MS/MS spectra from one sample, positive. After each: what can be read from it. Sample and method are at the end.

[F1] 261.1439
144.1023 100 C7H14NO2+
84.0452 60 C4H6NO+
130.0503 18 C5H8NO3+
216.1231 16 C10H18NO4+ (loss of CH3NO)
85.0484 14
132.0548 12
243.0853 10
150.0656 10
86.0492 9
215.1389 9
98.0973 9 C6H12N+
70.0660 7 C4H8N+
148.0612 7 C5H10NO4+
244.1198 7 C11H18NO5+ (loss of NH3)
86.0973 6 C5H12N+
84.0816 6 C5H10N+
131.0538 6
100.1126 5 C6H14N+
97.0289 5 C5H5O2+
216.0871 5 C9H14NO5+ (loss of C2H7N)
102.0554 4 C4H8NO2+
216.0452 4
-> Ion C11H21N2O5+, likely [M+H]+ of C11H20N2O5; structure open. Likely class: Carboxylic acids and derivatives. Observed at 4.1 min.

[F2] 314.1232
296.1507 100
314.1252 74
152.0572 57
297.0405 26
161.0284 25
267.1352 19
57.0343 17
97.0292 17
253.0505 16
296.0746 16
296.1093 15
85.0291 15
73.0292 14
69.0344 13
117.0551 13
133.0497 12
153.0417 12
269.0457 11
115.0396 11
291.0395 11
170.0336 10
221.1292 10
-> Tentative composition C14H20NO7+. This ion alone may not settle the call. Some main peaks are unassigned, so the spectrum may be mixed. Observed at 4.1 min.

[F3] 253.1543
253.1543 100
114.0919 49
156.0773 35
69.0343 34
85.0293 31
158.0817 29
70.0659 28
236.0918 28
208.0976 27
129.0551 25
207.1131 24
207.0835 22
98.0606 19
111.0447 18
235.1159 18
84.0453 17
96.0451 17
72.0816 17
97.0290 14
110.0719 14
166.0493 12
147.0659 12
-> Mass differences fit C2H7N to 208.0976, C2H6O to 207.1131. Fragments with one fitting formula: 158.0817 C7H12NO3+, 129.0551 C6H9O3+, 114.0919 C6H12NO+, 111.0447 C6H7O2+, 98.0606 C5H8NO+, 97.0290 C5H5O2+, 96.0451 C5H6NO+, 85.0293 C4H5O2+, 84.0453 C4H6NO+, 72.0816 C4H10N+, 70.0659 C4H8N+, 69.0343 C4H5O+. Observed at 4.1 min.

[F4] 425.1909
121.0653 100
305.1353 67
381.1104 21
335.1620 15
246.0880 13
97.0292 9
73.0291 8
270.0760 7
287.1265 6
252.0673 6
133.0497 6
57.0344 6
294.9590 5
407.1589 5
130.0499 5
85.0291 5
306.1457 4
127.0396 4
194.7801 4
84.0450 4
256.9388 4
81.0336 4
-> Fragments with one fitting formula: 121.0653 C8H9O+, 97.0292 C5H5O2+, 73.0291 C3H5O2+. Observed at 4.1 min.

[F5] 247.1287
230.1394 100
86.0971 52 C5H12N+
72.0816 40 C4H10N+
183.1135 10 C9H15N2O2+ (loss of CH2O2 + H2O)
98.0971 10 C6H12N+
97.0290 5 C5H5O2+
144.1024 5 C7H14NO2+
127.0394 4 C6H7O3+
118.0867 4 C5H12NO2+
194.0814 4
85.0290 3
115.0395 3
229.1191 3
148.0605 3
84.0451 3
212.0920 3
69.0343 3
98.0605 2
86.0608 2
55.0550 2
182.0821 2
201.1682 2
-> Ion C10H19N2O5+, likely [M+H]+ of C10H18N2O5; structure open. Observed at 4.1 min.

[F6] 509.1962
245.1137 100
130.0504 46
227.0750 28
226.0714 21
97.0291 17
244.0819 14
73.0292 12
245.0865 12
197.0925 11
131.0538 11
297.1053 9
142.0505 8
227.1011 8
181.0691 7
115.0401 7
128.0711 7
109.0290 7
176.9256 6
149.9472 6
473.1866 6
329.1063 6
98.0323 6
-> Fragments with one fitting formula: 142.0505 C6H8NO3+, 130.0504 C5H8NO3+, 128.0711 C6H10NO2+, 109.0290 C6H5O2+, 97.0291 C5H5O2+, 73.0292 C3H5O2+. Observed at 4.1 min.

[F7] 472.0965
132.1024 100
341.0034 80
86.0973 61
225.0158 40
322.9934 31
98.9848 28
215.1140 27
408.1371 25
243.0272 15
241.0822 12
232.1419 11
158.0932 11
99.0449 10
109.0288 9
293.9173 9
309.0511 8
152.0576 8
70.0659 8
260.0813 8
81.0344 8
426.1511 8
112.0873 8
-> Fragments with one fitting formula: 158.0932 C6H12N3O2+, 132.1024 C6H14NO2+, 112.0873 C5H10N3+, 109.0288 C6H5O2+, 99.0449 C5H7O2+, 86.0973 C5H12N+, 81.0344 C5H5O+, 70.0659 C4H8N+. Observed at 4.1 min.

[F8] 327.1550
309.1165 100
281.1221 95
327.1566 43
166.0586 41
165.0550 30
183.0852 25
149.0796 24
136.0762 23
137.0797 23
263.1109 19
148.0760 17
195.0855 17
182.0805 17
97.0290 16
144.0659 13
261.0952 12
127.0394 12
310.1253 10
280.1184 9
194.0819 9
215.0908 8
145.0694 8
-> Fragments with one fitting formula: 144.0659 C6H10NO3+, 136.0762 C8H10NO+, 127.0394 C6H7O3+, 97.0290 C5H5O2+. Observed at 4.1 min.

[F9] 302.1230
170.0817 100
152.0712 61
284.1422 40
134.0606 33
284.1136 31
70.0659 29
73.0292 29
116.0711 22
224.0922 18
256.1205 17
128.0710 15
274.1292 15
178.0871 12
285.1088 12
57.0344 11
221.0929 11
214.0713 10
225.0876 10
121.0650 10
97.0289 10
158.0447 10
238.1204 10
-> Mass differences fit H2O to 284.1136, CO to 274.1292, C5H8O4 to 170.0817. Fragments with one fitting formula: 170.0817 C8H12NO3+, 152.0712 C8H10NO2+, 128.0710 C6H10NO2+, 121.0650 C8H9O+, 116.0711 C5H10NO2+, 97.0289 C5H5O2+, 73.0292 C3H5O2+, 70.0659 C4H8N+. Observed at 4.1 min.

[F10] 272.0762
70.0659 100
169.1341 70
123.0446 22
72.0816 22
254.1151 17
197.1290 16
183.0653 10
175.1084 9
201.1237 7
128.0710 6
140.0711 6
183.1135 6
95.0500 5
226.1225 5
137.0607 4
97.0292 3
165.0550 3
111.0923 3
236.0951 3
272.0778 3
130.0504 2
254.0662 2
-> Fragments with one fitting formula: 140.0711 C7H10NO2+, 128.0710 C6H10NO2+, 123.0446 C7H7O2+, 72.0816 C4H10N+, 70.0659 C4H8N+. Observed at 4.1 min.

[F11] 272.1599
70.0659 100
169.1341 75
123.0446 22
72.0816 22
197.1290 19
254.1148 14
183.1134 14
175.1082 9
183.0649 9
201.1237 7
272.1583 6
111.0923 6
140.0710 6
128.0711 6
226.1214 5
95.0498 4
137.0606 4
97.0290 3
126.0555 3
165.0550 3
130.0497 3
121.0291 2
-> Mass differences fit C2H5NO2 to 197.1290. Formula candidates: C12H22N3O4+ (score 0.59, explains 92%). The first would be C12H21N3O4 as [M+H]+. If C12H22N3O4+: main product ions: 201.1237 C9H17N2O3+, 197.1290 C10H17N2O2+, 183.1134 C9H15N2O2+, 175.1082 C7H15N2O3+, 169.1341 C9H17N2O+, 140.0710 C7H10NO2+, 128.0711 C6H10NO2+, 123.0446 C7H7O2+, 111.0923 C6H11N2+, 95.0498 C6H7O+, 72.0816 C4H10N+, 70.0659 C4H8N+. Observed at 4.1 min.

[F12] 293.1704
276.1442 100
230.1388 75 C11H20NO4+ (loss of CH5NO2)
258.1336 64
132.1020 33 C6H14NO2+
144.1020 33 C7H14NO2+
86.0970 26 C5H12N+
248.1495 21 C11H22NO5+ (loss of CH3NO)
212.1284 10 C11H18NO3+ (loss of CH7NO3)
127.0392 8 C6H7O3+
210.1126 4 C11H16NO3+ (loss of CH9NO3)
98.0969 4
161.0685 4
116.1073 3
97.0289 3
69.0340 3
143.0580 2
145.0498 2
85.0290 2
128.1073 2
-> Composition C12H25N2O6+; not identified further. Likely class: Carboxylic acids and derivatives. Observed at 4.1 min.

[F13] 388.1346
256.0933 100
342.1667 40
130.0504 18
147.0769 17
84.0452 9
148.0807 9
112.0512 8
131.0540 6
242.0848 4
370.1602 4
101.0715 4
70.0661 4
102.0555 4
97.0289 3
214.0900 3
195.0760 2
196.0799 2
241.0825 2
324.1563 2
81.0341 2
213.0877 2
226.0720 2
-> Mass differences fit C5H8O4 to 256.0933. Fragments with one fitting formula: 147.0769 C5H11N2O3+, 130.0504 C5H8NO3+, 112.0512 C4H6N3O+, 84.0452 C4H6NO+. Observed at 4.1 min.

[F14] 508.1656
226.0717 100 C10H12NO5+
130.0503 98 C5H8NO3+
244.0816 45
97.0291 29 C5H5O2+
180.0665 28 C9H10NO3+
296.1004 25
142.0501 15 C6H8NO3+
210.0772 13 C10H12NO4+
208.0611 12 C10H10NO4+
73.0290 10 C3H5O2+
84.0451 9 C4H6NO+
164.0702 8
152.0567 7 C4H10NO5+
86.0968 6 C5H12N+
328.1366 6
132.1025 5 C6H14NO2+
81.0341 4 C5H5O+
490.1953 4
149.9585 4
254.0081 3
-> Tentative composition C20H30NO14+. Observed at 4.1 min.

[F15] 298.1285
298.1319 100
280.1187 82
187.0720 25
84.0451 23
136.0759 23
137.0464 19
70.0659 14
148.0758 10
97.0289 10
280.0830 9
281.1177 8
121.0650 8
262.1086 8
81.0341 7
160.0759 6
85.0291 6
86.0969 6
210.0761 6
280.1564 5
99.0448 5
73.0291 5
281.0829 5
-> Mass differences fit H2O to 280.1187, C6H10O5 to 136.0759. Fragments with one fitting formula: 137.0464 C5H5N4O+, 136.0759 C8H10NO+, 121.0650 C8H9O+, 99.0448 C5H7O2+, 97.0289 C5H5O2+, 86.0969 C5H12N+, 85.0291 C4H5O2+, 84.0451 C4H6NO+, 81.0341 C5H5O+, 73.0291 C3H5O2+, 70.0659 C4H8N+. Observed at 4.1 min.

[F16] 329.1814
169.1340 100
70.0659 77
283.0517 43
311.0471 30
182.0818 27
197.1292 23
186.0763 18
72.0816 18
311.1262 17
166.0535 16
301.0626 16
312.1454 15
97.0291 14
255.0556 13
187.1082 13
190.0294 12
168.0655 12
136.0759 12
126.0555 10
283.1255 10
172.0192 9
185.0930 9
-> Fragments with one fitting formula: 169.1340 C9H17N2O+, 136.0759 C8H10NO+, 126.0555 C6H8NO2+, 97.0291 C5H5O2+, 72.0816 C4H10N+, 70.0659 C4H8N+. Observed at 4.1 min.

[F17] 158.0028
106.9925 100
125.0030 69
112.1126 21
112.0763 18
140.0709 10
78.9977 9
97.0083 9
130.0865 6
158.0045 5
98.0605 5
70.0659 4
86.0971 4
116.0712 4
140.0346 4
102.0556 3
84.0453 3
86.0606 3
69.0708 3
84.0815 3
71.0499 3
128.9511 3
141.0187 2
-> No confident match or formula. Observed at 4.1 min.

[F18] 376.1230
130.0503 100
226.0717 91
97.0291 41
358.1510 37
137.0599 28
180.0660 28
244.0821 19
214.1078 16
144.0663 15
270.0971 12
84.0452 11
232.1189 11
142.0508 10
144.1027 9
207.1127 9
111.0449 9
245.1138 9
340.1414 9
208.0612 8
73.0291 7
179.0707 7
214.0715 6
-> Mass differences fit C5H8O4 to 244.0821. Formula candidates: C15H22NO10+ (score 0.58, explains 79%). If C15H22NO10+: assigned ions: 244.0821 C10H14NO6+, 232.1189 C10H18NO5+, 226.0717 C10H12NO5+, 214.1078 C10H16NO4+, 214.0715 C9H12NO5+, 208.0612 C10H10NO4+, 180.0660 C9H10NO3+, 179.0707 C10H11O3+, 137.0599 C8H9O2+, 111.0449 C6H7O2+, 97.0291 C5H5O2+, 73.0291 C3H5O2+. Observed at 4.1 min.

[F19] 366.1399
262.1291 100 C11H20NO6+
244.1184 85 C11H18NO5+
288.1083 48 C12H18NO7+ (loss of C2H6O3)
348.1265 39
84.0449 25 C4H6NO+
192.0656 22 C10H10NO3+
306.1198 21 C12H20NO8+ (loss of C2H4O2)
260.1136 21 C11H18NO6+
204.0869 20 C8H14NO5+
261.1209 20
109.0287 20 C6H5O2+
130.0864 20 C6H12NO2+
127.0390 20 C6H7O3+
97.0287 19 C5H5O2+
294.1450 18
70.0656 17 C4H8N+
156.0772 17
85.0290 16 C4H5O2+
246.0729 16
348.1695 15
330.1181 15
144.0659 15 C6H10NO3+
-> Tentative composition C14H24NO10+. May be an in-source fragment. Observed at 4.1 min.

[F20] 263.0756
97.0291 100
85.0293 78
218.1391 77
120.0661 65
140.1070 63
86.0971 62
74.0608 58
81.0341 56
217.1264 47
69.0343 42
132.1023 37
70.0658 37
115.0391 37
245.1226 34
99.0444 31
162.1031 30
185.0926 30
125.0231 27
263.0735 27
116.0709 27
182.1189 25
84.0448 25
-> Fragments with one fitting formula: 120.0661 C4H10NO3+, 116.0709 C5H10NO2+, 115.0391 C5H7O3+, 99.0444 C5H7O2+, 97.0291 C5H5O2+, 85.0293 C4H5O2+, 84.0448 C4H6NO+, 81.0341 C5H5O+, 74.0608 C3H8NO+, 70.0658 C4H8N+, 69.0343 C4H5O+. Observed at 4.1 min.

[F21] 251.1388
251.1395 100 C13H19N2O3+ (precursor)
206.0818 78 C11H12NO3+ (loss of C2H7N)
140.0346 28 C6H6NO3+
234.0757 17
216.0663 17
188.0715 15 C11H10NO2+ (loss of C2H9NO)
122.0603 13 C7H8NO+
208.0970 8 C11H14NO3+ (loss of C2H5N)
233.0885 8
151.0547 8 C12H7+
70.0658 7 C4H8N+
208.0717 6
205.0636 6
233.0247 6
156.0772 6
84.0450 5 C4H6NO+
164.1071 5 C10H14NO+ (loss of C3H5NO2)
177.0352 5
130.0086 5
86.0973 5 C5H12N+
110.0718 5
122.0240 5 C6H4NO2+
-> Tentative composition C13H19N2O3+. Observed at 4.1 min.

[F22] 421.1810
337.1394 100
126.0555 45 C6H8NO2+
127.0587 17
271.1300 15 C12H19N2O5+
85.0290 15 C4H5O2+
73.0292 14 C3H5O2+
97.0290 14 C5H5O2+
259.1294 12 C11H19N2O5+
241.0832 12 C10H13N2O5+
84.0453 11 C4H6NO+
305.1491 11
291.1343 9 C15H19N2O4+
349.1398 9 C17H21N2O6+ (loss of H8O4)
86.0973 9 C5H12N+
127.0396 9 C6H7O3+
213.1245 9 C10H17N2O3+
84.0814 8 C5H10N+
115.0392 8 C5H7O3+
72.0814 8 C4H10N+
109.0287 8 C6H5O2+
367.1529 7 C17H23N2O7+ (loss of 3 H2O)
289.1088 7 C16H17O5+
-> Ion C17H29N2O10+, likely [M+H]+ of C17H28N2O10; structure open. Observed at 4.1 min.

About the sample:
Source given for the study: cereal vinegar sediment (food)
MS platform: Q Exactive HF-X
Material: cereal vinegar sediment
Method: positive mode, HSS T3, Q Exactive HF-X
Extract: 80% methanol
Title: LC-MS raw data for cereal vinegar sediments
